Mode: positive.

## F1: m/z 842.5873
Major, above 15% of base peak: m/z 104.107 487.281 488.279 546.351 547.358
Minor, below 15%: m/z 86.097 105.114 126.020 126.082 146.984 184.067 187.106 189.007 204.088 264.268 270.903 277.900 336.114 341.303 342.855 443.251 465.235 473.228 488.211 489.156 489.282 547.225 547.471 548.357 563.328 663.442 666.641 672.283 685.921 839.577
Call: Best ion formula, uncertain: C46H85NO10P+. A better scan would help confirm this. (p = 0.78). Elutes at 4.4 min.
Peak assignments: m/z 86.097 C5H12N+ | m/z 104.107 C5H14NO+ | m/z 264.268 C18H34N+ | m/z 487.281 C25H44O7P+ | m/z 488.279 C24H43NO7P+ | m/z 547.358 C25H56O10P+

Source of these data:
Source: Mus musculus
Instrument: impact
Run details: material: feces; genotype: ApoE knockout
Study: ApoE-Knockout Mice Hypoxia Antibiotics
